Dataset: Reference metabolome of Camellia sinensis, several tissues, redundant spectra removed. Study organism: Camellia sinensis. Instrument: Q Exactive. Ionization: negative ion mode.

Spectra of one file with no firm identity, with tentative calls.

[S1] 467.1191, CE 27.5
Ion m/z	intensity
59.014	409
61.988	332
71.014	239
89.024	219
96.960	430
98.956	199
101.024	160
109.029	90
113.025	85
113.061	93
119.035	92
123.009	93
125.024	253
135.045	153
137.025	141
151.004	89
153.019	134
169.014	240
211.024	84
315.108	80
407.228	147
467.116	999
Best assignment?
Low-mass fragments fit 125.024 C6H5O3-, 113.025 C5H5O3-, 101.024 C4H5O3-, 89.024 C3H5O3-, 71.014 C3H3O2-, 59.014 C2H3O2-. No confident formula. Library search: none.

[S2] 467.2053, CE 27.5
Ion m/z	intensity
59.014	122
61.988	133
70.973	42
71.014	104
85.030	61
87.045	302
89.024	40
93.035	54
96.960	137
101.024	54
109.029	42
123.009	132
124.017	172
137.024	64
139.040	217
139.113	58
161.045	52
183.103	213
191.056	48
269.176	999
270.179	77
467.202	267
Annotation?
Low-mass fragments fit 139.113 C9H15O-, 101.024 C4H5O3-, 93.035 C6H5O-, 87.045 C4H7O2-, 85.030 C4H5O2-, 71.014 C3H3O2-, 59.014 C2H3O2-. No confident formula. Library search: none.

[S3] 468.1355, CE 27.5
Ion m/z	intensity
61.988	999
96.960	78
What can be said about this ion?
No confident formula. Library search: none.

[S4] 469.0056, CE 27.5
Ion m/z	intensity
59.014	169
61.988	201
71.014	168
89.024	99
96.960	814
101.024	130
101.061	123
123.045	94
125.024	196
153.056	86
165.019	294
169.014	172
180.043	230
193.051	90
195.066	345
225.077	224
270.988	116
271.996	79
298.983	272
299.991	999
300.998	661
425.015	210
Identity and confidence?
Composition C21H9O13-; not identified further.

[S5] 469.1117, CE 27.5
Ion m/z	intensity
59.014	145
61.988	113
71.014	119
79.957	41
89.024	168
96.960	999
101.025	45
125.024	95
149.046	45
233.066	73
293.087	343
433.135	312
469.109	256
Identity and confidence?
Composition C18H26ClO12-; not identified further.

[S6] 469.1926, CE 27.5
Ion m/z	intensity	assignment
59.014	749	C2H3O2-
61.988	88
71.014	417	C3H3O2-
73.029	236	C3H5O2-
83.014	83	C4H3O2-
85.029	180	C4H5O2-
89.024	266	C3H5O3-
96.960	999
101.024	537	C4H5O3-
101.061	88	C5H9O2-
103.040	167	C4H7O3-
113.024	126	C5H5O3-
119.035	95	C4H7O4-
125.024	85	C6H5O3-
131.035	90	C5H7O4-
143.035	92	C6H7O4-
161.045	101	C6H9O5-
163.061	555	C6H11O5-
205.071	131	C8H13O6-
263.113	113	C11H19O7-
307.102	81
409.171	669	C17H29O11- (C2H4O2 lost)
Identity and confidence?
Composition C19H33O13-; not identified further. Class: Fatty Acyls. (p = 0.98)

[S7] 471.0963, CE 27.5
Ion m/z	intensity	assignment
59.014	81	C2H3O2-
79.957	101
95.952	74
96.960	999	HO4S-
122.976	67	C2H3O4S-
135.045	40	C8H7O2-
195.066	99	C10H11O4-
275.023	109	C10H11O7S- (C10H12O4 lost)
471.096	562	C20H23O11S- (precursor)
Annotation?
Ion formula probably C20H23O11S-. (p = 0.82)

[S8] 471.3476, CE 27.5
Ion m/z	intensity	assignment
393.317	6	C28H41O- (C2H6O3 lost)
423.327	7	C29H43O2- (CH4O2 lost)
471.347	999	C30H47O4- (precursor)
Best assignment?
Composition C30H47O4-; not identified further. Class: Prenol lipids. (p = 1.00)

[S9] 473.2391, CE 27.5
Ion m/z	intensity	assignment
59.014	839	C2H3O2-
61.988	47
71.014	123	C3H3O2-
85.030	84	C4H5O2-
89.024	65	C3H5O3-
96.960	64
101.025	75	C4H5O3-
113.025	93	C5H5O3-
161.045	40	C6H9O5-
179.108	54	C11H15O2-
189.019	72
217.014	54
251.165	999	C15H23O3-
252.169	56
341.065	105
413.217	45
435.108	152
Identity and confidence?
Ion formula probably C23H37O10-. (p = 0.83)

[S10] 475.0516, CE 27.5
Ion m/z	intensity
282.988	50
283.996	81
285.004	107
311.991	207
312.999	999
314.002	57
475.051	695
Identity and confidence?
Tentatively O=c1oc2c3c(cc4c(=O)oc5c(OC6OC(CO)C(O)C(O)C6O)c(O)cc1c5c24)OCO3 or a related isomer (C21H16O13, [M-H]-). Class: Tannins. (p = 0.51).
Candidates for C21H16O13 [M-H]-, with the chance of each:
  Okicamelliaside, O=c1oc2c3c(cc4c(=O)oc5c(O)c(OC6OC(CO)C(O)C(O)C6O)cc1c5c24)OCO3: 21%
  O=c1oc2c3c(cc4c(=O)oc5c(OC6OC(CO)C(O)C(O)C6O)c(O)cc1c5c24)OCO3: 18%
  none of these: 61%

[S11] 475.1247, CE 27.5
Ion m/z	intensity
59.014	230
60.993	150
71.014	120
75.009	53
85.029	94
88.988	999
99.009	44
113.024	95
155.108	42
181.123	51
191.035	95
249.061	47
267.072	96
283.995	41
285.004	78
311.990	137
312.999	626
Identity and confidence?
Low-mass fragments fit 113.024 C5H5O3-, 85.029 C4H5O2-, 75.009 C2H3O3-, 71.014 C3H3O2-, 59.014 C2H3O2-. No confident formula. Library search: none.

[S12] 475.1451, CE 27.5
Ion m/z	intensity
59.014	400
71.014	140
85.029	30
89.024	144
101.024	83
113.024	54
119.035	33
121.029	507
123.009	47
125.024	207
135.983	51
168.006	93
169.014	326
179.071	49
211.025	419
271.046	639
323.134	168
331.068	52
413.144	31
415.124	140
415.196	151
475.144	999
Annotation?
Precursor loses C2H4O2 to 415.124. Low-mass fragments fit 125.024 C6H5O3-, 113.024 C5H5O3-, 101.024 C4H5O3-, 89.024 C3H5O3-, 71.014 C3H3O2-, 59.014 C2H3O2-. No confident formula. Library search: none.

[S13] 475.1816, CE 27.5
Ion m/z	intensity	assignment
57.034	40	C3H5O-
59.014	503	C2H3O2-
71.014	375	C3H3O2-
73.029	136	C3H5O2-
83.014	109	C4H3O2-
85.030	159	C4H5O2-
88.988	51	C2HO4-
89.024	67	C3H5O3-
99.009	52	C4H3O3-
101.024	342	C4H5O3-
113.024	143	C5H5O3-
123.045	50	C7H7O2-
125.024	54	C6H5O3-
159.030	43	C6H7O5-
161.046	198	C6H9O5-
167.035	95	C8H7O4-
211.024	43
269.103	532	C13H17O6-
415.161	999	C19H27O10- (C2H4O2 lost)
416.164	56
What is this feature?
Tentatively CC1OC(OCc2ccccc2)C(O)C(OC2OC(CO)C(O)C(O)C2O)C1O or a related isomer (C19H28O10, [M+CH3COO]-). (p = 0.51)

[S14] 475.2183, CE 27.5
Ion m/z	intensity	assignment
59.014	667	C2H3O2-
61.988	60
71.014	176	C3H3O2-
73.029	118	C3H5O2-
85.029	88	C4H5O2-
87.045	51	C4H7O2-
88.988	109	C2HO4-
89.024	63	C3H5O3-
101.024	89	C4H5O3-
113.025	78	C5H5O3-
131.035	43	C5H7O4-
137.097	130	C9H13O-
155.108	635	C9H15O2-
181.123	52	C11H17O2-
199.097	225	C10H15O4-
241.109	48	C12H17O5-
282.988	43
283.995	79
285.004	112
311.991	196
312.999	999
314.002	48
What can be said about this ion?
Ion formula probably C22H35O11-. (p = 0.83)

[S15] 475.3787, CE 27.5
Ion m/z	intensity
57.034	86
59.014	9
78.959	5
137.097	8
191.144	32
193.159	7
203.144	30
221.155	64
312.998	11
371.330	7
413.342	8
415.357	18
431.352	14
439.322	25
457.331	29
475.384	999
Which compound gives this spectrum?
Precursor loses C2H4O2 to 415.357. Ranked ion formulas (unconfirmed): C30H51O4-, score 0.86. Assuming C30H51O4-: peaks explained: 415.357 C28H47O2-, 413.342 C28H45O2-, 221.155 C14H21O2-, 203.144 C14H19O-, 193.159 C13H21O-, 191.144 C13H19O-, 137.097 C9H13O-, 59.014 C2H3O2-, 57.034 C3H5O-. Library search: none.

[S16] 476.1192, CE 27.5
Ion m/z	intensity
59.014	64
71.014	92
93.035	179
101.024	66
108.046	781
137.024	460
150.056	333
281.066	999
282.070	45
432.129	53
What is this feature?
Ranked ion formulas (unconfirmed): C22H22NO11-, score 0.84. The first would be C22H23NO11 as [M-H]-. Assuming C22H22NO11-: assigned ions: 281.066 C13H13O7-, 150.056 C8H8NO2-, 137.024 C7H5O3-, 108.046 C6H6NO-, 101.024 C4H5O3-, 93.035 C6H5O-, 71.014 C3H3O2-, 59.014 C2H3O2-. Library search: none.

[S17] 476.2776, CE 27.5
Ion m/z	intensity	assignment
78.959	999	O3P-
96.970	75	H2O4P-
152.996	178	C3H6O5P-
171.006	186	C3H8O6P-
476.278	636	C23H43NO7P- (precursor)
What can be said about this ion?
[M-H]- of C23H44NO7P; probably GP-NAE 18:2, CCCCCC=CCC=CCCCCCCCC(=O)NCCOP(=O)(O)OCC(O)CO or a near isomer. Class: Glycerophospholipids. (p = 0.78).
Candidates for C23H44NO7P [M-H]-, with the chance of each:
  GP-NAE 18:2, CCCCCC=CCC=CCCCCCCCC(=O)NCCOP(=O)(O)OCC(O)CO: 78%
  none of these: 22%

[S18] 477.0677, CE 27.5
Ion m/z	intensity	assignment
59.014	55	C2H3O2-
61.988	49
71.014	27	C3H3O2-
88.988	28	C2HO4-
169.014	36	C7H5O5-
258.016	42
270.988	358
283.996	51
285.004	110
286.012	75
297.003	24
298.983	590
299.989	65
312.999	174
314.007	562
315.010	45
477.066	999	C21H17O13- (precursor)
What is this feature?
Tentatively COc1c(OC2OC(CO)C(O)C(O)C2O)cc2c(=O)oc3c(O)c(O)cc4c(=O)oc1c2c34 or a related isomer (C21H18O13, [M-H]-). Class: Tannins. (p = 0.52)

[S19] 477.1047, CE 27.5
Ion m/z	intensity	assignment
59.014	283	C2H3O2-
71.014	462	C3H3O2-
73.029	168	C3H5O2-
83.014	93	C4H3O2-
85.029	217	C4H5O2-
89.024	101	C3H5O3-
101.024	321	C4H5O3-
113.024	180	C5H5O3-
145.030	155	C9H5O2-
161.046	291	C6H9O5-
242.022	83
243.030	379	C13H7O5-
257.046	100	C14H9O5-
270.017	102
271.025	438
285.040	207	C15H9O6- (C7H12O6 lost)
299.019	196
299.991	105
314.043	500	C16H10O7-•
315.050	109
331.176	354
477.104	999	C22H21O12- (precursor)
Annotation?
[M-H]- of C22H22O12; probably Isorhamnetin-3-O-glucoside, COc1cc(-c2oc3cc(O)cc(O)c3c(=O)c2OC2OC(CO)C(O)C(O)C2O)ccc1O or a near isomer. Class: Flavonoids. (p = 0.78).
Candidates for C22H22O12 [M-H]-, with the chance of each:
  Isorhamnetin-3-O-glucoside, COc1cc(-c2oc3cc(O)cc(O)c3c(=O)c2OC2OC(CO)C(O)C(O)C2O)ccc1O: 78%
  none of these: 22%

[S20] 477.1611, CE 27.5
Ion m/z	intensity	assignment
59.014	999	C2H3O2-
61.988	52
71.014	807	C3H3O2-
73.029	84	C3H5O2-
85.029	151	C4H5O2-
89.024	817	C3H5O3-
96.960	50
97.029	91	C5H5O2-
101.024	219	C4H5O3-
108.022	162	C6H4O2-•
113.024	177	C5H5O3-
123.009	83
125.024	459	C6H5O3-
131.035	190	C5H7O4-
137.024	95	C7H5O3-
149.045	234	C5H9O5-
151.004	66
161.046	137	C6H9O5-
169.014	118	C7H5O5-
209.082	94	C11H13O4-
293.088	551	C11H17O9- (C9H12O4 lost)
415.124	749	C18H23O11- (C2H6O2 lost)
Identity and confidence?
[M-H]- of C20H30O13; probably Kelampayoside A, COc1cc(OC2OC(COC3OCC(O)(CO)C3O)C(O)C(O)C2O)cc(OC)c1OC or a near isomer. Class: Organooxygen compounds. (p = 0.82)

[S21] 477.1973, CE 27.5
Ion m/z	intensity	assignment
59.014	818	C2H3O2-
71.014	142	C3H3O2-
73.029	46	C3H5O2-
85.029	55	C4H5O2-
89.024	71	C3H5O3-
101.024	77	C4H5O3-
113.025	51	C5H5O3-
121.029	119	C7H5O2-
133.051	46	C5H9O4-
161.045	196	C6H9O5-
166.063	776	C9H10O3-•
181.087	999	C10H13O3-
235.082	121	C9H15O7-
417.176	138
Annotation?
Tentatively COc1cc(CCCO)ccc1OC(CO)COC1OC(CO)C(O)C(O)C1O or a related isomer (C19H30O10, [M+CH3COO]-). (p = 0.53).
Candidates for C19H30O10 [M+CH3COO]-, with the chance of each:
  COc1cc(CCCO)ccc1OC(CO)COC1OC(CO)C(O)C(O)C1O: 53%
  none of these: 47%

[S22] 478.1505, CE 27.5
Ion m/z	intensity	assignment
59.014	40	C2H3O2-
61.988	77
97.029	57	C5H5O2-
109.029	171	C6H5O2-
116.051	50	C8H6N-
123.045	109	C7H7O2-
125.024	118	C6H5O3-
137.024	78	C7H5O3-
149.024	58	C8H5O3-
151.040	64	C8H7O3-
161.061	52	C10H9O2-
179.035	56	C9H7O4-
203.071	118	C12H11O3-
205.050	80	C11H9O4-
245.082	142	C14H13O4-
289.072	999	C15H13O6- (C11H11NO2 lost)
290.075	50
331.082	54	C17H15O7- (C9H9NO lost)
361.093	57	C18H17O8- (C8H7N lost)
478.146	68
Identity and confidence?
Ion C26H24NO8-, likely [M-H]- of C26H25NO8; structure open. (p = 0.77).
Candidates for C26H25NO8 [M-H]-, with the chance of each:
  Oc1ccc(C2Oc3cc(OCC(O)C(O)c4c[nH]c5ccccc45)cc(O)c3CC2O)cc1O (in silico): 8%
  Oc1ccc(C2Oc3cc(OC(O)C(O)Cc4c[nH]c5ccccc45)cc(O)c3CC2O)cc1O (in silico): 3%
  none of these: 89%
